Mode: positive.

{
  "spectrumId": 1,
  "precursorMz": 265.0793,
  "msms": [[149.0322,100,"C5H6N2NaO2+"],[265.0798,86,"C10H14N2NaO5+ (precursor)"],[218.9839,34],[117.0546,33,"C5H9O3+"],[99.0440,19,"C5H7O2+"],[69.0338,19,"C4H5O+"],[81.0337,17,"C5H5O+"],[73.0287,9,"C3H5O2+"],[245.0277,9],[225.0533,9],[86.0966,9,"C5H12N+"],[71.0494,8,"C4H7O+"],[139.0365,7,"C5H8NaO3+"],[84.0445,6,"C4H6NO+"],[70.0655,5,"C4H8N+"],[242.0005,4],[200.9732,4],[233.1040,4],[136.0758,3],[243.0305,3],[69.0703,3],[190.9886,3],[57.0341,2],[239.0503,2],[84.0808,2],[72.0811,2],[185.0421,2]]
}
Likely Thymidine, Cc1cn(C2CC(O)C(CO)O2)c(=O)[nH]c1=O (C10H14N2O5, [M+Na]+). Likely class: Pyrimidine nucleosides. This scan alone may not settle the call. (p = 0.72). Retention time: 0.5 min.
Possible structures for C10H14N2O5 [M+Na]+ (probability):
  Thymidine, Cc1cn(C2CC(O)C(CO)O2)c(=O)[nH]c1=O: 72%
  something else: 28%

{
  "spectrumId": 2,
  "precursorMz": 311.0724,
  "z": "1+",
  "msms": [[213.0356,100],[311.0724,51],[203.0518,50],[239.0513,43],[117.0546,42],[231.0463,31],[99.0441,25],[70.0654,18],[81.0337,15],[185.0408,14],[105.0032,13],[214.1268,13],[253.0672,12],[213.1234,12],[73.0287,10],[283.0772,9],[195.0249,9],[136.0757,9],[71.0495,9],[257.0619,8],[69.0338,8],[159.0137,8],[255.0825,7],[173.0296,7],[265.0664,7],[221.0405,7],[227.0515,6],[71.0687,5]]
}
Fragments with one fitting formula: 117.0546 C5H9O3+, 99.0441 C5H7O2+, 81.0337 C5H5O+, 73.0287 C3H5O2+, 71.0495 C4H7O+, 70.0654 C4H8N+, 69.0338 C4H5O+. Retention time: 0.4 min.

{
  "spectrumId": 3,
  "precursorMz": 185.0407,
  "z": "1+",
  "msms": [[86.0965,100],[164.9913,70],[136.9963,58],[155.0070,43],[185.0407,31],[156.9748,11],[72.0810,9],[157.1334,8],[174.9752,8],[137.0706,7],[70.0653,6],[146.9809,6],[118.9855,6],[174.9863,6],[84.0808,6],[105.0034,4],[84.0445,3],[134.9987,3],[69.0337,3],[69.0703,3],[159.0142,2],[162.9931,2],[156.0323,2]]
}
Unassigned. Retention time: 0.5 min.

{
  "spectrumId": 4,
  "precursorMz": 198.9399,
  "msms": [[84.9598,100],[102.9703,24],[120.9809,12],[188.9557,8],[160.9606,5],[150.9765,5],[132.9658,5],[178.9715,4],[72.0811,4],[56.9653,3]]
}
Likely inorganic or metal-containing ion. (p = 0.80). Retention time: 0.3 min.

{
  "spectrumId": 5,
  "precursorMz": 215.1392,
  "msms": [[70.0654,100,"C4H8N+"],[116.0706,43,"C5H10NO2+ loss of C5H9NO"],[72.0810,31,"C4H10N+"],[215.1391,25,"C10H19N2O3+ (precursor)"],[86.0965,7,"C5H12N+"],[84.0809,7,"C5H10N+"],[198.0607,4],[187.1077,3],[187.1446,3],[194.9436,3],[210.0470,3],[169.1335,3],[74.0603,2],[187.0923,2],[84.9598,2],[197.0768,2]]
}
[M+H]+ of C10H18N2O3; a weak lead is Valylproline, CC(C)C(N)C(=O)N1CCCC1C(=O)O or something close to it. Likely class: Carboxylic acids and derivatives. (p = 0.70). Retention time: 0.4 min.
Possible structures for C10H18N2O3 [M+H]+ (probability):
  Valylproline, CC(C)C(N)C(=O)N1CCCC1C(=O)O: 70%
  something else: 30%

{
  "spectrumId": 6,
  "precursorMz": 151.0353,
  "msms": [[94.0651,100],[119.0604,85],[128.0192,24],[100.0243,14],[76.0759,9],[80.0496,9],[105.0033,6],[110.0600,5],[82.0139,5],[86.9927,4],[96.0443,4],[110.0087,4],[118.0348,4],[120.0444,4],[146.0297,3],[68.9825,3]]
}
Reads as magnesium adduct ion (MgC5H7N2O2+). This scan alone may not settle the call. (p = 0.77). Retention time: 0.4 min.

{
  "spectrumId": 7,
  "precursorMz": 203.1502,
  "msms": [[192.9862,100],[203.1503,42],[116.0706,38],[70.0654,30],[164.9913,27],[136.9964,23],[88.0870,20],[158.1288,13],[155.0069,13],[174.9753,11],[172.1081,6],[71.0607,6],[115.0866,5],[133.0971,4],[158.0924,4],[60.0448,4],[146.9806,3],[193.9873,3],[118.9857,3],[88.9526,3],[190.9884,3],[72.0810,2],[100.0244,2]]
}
The ion is C8H19N4O2+. Much of the strong signal is not assigned to this ion. Retention time: 0.3 min.

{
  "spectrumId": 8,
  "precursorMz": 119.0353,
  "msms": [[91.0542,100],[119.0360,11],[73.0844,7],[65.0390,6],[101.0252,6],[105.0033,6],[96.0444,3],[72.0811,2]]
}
The ion is C5H3N4+. This ion alone may not settle the call. Much of the strong signal is not assigned to this ion. Retention time: 0.4 min.

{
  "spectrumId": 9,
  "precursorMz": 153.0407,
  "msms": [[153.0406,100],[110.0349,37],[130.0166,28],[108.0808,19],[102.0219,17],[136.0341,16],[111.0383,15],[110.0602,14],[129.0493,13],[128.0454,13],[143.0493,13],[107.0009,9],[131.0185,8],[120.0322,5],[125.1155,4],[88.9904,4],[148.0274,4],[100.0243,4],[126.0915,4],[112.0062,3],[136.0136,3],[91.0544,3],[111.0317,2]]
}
Ion C5H5N4O2+, likely [M+H]+ of C5H4N4O2; structure open. Retention time: 0.4 min.

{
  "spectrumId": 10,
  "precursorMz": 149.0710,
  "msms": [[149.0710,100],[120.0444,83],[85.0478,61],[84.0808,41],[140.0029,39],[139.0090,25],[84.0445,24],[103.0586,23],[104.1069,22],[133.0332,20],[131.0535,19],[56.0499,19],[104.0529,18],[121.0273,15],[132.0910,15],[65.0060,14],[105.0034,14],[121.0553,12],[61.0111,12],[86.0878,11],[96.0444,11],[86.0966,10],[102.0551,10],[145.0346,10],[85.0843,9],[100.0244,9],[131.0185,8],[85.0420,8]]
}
Ion C8H9N2O+, likely [M+H]+ of C8H8N2O; structure open. Retention time: 0.4 min.

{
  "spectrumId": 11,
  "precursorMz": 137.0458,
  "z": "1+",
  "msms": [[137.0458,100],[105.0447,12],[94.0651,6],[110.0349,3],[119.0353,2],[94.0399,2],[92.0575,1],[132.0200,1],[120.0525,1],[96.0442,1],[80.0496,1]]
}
The ion is C5H5N4O+. Retention time: 0.4 min.

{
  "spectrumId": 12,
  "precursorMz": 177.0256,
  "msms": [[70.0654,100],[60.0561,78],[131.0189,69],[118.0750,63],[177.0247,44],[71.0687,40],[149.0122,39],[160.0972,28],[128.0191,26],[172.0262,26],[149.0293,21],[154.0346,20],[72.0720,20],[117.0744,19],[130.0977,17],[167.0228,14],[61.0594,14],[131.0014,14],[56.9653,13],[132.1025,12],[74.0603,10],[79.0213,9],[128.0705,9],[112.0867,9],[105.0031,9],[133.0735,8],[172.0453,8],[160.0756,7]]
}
Unassigned. Retention time: 0.4 min.

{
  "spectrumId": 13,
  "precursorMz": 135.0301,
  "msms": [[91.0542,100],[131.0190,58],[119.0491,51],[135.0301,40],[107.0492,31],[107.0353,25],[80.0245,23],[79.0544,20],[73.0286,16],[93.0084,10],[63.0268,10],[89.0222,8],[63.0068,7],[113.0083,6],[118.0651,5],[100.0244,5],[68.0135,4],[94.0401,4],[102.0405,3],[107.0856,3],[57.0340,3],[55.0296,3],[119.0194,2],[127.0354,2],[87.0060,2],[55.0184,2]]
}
The ion is C5H3N4O+. This ion alone may not settle the call. Much of the strong signal is not assigned to this ion. Retention time: 0.4 min.

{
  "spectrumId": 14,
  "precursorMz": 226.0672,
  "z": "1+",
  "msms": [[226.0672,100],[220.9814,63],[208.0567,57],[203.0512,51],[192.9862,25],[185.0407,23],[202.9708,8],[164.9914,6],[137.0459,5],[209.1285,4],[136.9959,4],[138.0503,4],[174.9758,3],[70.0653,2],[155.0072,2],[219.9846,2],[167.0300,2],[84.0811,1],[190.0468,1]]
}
Mass differences fit H2O to 208.0567. Retention time: 0.5 min.

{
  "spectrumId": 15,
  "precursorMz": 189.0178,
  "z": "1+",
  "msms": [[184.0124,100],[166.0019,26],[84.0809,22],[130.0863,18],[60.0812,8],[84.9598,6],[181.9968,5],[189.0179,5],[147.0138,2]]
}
Not annotated. Retention time: 0.3 min.

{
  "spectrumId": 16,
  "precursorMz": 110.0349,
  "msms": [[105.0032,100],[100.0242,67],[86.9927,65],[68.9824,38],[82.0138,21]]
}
The ion is C4H4N3O+. Possibly formed in the source. Much of the strong signal is not assigned to this ion. Retention time: 0.4 min.

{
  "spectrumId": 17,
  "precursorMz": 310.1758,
  "msms": [[213.1233,100,"C10H17N2O3+ loss of C5H7NO"],[70.0654,86,"C4H8N+"],[310.1760,36,"C15H24N3O4+ (precursor)"],[126.0549,24,"C6H8NO2+"],[116.0706,23,"C5H10NO2+"],[98.0600,18,"C5H8NO+"],[195.1127,15,"C10H15N2O2+"],[213.0354,11],[203.0521,6],[239.0509,6],[136.0618,6],[167.1178,5,"C9H15N2O+"],[117.0545,5,"C5H9O3+"],[99.0440,3],[231.0467,3],[136.0755,2],[81.0335,2]]
}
[M+H]+ of C15H23N3O4; probably Pro-Pro-Pro, O=C(O)C1CCCN1C(=O)C1CCCN1C(=O)C1CCCN1 or a near isomer. Likely class: Polypeptides. (p = 0.78). Retention time: 0.5 min.
Possible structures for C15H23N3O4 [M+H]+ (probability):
  Pro-Pro-Pro, O=C(O)C1CCCN1C(=O)C1CCCN1C(=O)C1CCCN1: 78%
  something else: 22%

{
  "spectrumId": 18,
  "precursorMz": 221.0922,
  "msms": [[175.0866,100,"C10H11N2O+ loss of CH2O2"],[158.0600,39,"C10H8NO+ loss of CH5NO2"],[221.0922,19,"C11H13N2O3+ (precursor)"],[130.0651,18,"C9H8N+ loss of C2H5NO3"],[157.0760,9,"C10H9N2+ loss of CH2O2 + H2O"],[132.0444,8,"C8H6NO+ loss of C3H7NO2"],[192.9863,6],[203.1472,6],[202.9702,5],[204.0651,3]]
}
Tentatively Oxindolylalanine, NC(CC1C(=O)Nc2ccccc21)C(=O)O (C11H12N2O3, [M+H]+). Likely class: Indoles and derivatives. (p = 0.64). Retention time: 0.5 min.
Possible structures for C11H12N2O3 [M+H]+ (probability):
  Oxindolylalanine, NC(CC1C(=O)Nc2ccccc21)C(=O)O: 64%
  O=C(O)C1CC2c3ccccc3NOC2N1: 4%
  2-(3-amino-2-oxo-3,4-dihydro-1H-quinolin-4-yl)acetic acid, NC1C(=O)Nc2ccccc2C1CC(=O)O: 4%
  O=C(O)C1CC2(O)c3ccccc3NC2N1: 3%
  something else: 25%

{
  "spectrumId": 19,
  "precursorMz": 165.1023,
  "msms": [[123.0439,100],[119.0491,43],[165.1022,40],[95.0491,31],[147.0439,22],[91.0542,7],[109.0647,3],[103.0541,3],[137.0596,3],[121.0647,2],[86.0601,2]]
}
The ion is C9H13N2O+. Much of the strong signal is not assigned to this ion. Retention time: 0.4 min.

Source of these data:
Source given for the study: environmental samples
Mass spectrometer: Q Exactive
Method: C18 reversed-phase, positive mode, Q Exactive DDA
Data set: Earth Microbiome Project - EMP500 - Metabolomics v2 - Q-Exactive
